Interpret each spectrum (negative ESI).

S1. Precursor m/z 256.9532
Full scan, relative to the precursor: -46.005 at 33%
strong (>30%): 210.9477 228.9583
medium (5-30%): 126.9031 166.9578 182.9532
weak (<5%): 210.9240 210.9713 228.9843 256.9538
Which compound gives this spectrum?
Likely inorganic or metal-containing ion. Confidence 0.80. Eluted at 21.6 min. Energy setting: 25.

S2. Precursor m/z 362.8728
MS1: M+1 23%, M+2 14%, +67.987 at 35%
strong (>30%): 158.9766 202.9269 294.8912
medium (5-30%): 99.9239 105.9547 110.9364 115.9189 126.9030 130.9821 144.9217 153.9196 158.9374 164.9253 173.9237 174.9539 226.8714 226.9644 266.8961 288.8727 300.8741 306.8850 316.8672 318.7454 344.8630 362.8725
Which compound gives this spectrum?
Likely inorganic or metal-containing ion. Confidence 0.80. Eluted at 21.6 min. Energy setting: 25.

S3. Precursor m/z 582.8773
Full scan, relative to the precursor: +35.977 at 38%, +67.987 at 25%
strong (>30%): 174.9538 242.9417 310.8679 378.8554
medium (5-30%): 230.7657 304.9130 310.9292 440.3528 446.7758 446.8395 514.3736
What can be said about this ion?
Likely inorganic or metal-containing ion. Confidence 0.80. Eluted at 21.6 min. Energy setting: 25.

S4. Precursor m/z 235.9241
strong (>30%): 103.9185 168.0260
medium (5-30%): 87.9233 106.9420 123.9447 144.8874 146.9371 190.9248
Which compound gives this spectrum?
Likely inorganic or metal-containing ion. Confidence 0.80. Eluted at 21.6 min. Energy setting: 25.

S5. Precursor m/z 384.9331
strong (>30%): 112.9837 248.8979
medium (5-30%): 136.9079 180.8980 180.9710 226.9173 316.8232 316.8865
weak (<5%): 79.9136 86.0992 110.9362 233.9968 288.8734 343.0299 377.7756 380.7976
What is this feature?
Likely inorganic or metal-containing ion. Confidence 0.80. The spectrum may be mixed. Eluted at 21.6 min. Energy setting: 25.

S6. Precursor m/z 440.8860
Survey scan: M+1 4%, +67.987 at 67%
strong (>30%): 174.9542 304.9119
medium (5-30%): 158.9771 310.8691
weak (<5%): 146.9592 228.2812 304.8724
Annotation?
Likely inorganic or metal-containing ion. Confidence 0.80. Eluted at 21.6 min. Energy setting: 25.

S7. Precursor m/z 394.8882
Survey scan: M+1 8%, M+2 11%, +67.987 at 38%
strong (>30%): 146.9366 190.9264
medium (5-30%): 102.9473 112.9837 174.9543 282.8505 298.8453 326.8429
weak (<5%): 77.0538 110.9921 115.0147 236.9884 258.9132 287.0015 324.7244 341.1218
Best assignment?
Likely inorganic or metal-containing ion. Confidence 0.80. Eluted at 21.6 min. Energy setting: 25.

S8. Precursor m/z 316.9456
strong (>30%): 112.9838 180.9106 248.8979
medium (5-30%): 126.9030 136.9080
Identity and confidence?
Likely inorganic or metal-containing ion. Confidence 0.80. The spectrum may be mixed. Eluted at 21.6 min. Energy setting: 25.

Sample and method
Sample origin: Mus musculus
Mass spectrometer: Thermo Q Exactive Plus Orbitrap
Study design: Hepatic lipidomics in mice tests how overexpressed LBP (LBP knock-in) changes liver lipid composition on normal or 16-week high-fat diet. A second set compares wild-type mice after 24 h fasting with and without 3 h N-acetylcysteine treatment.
This injection: treatment: normal diet; method: negative mode, reversed phase C18; time: 16 weeks; genotype: LBP overexpression knock-in (LBP KI/KI); material: liver
Data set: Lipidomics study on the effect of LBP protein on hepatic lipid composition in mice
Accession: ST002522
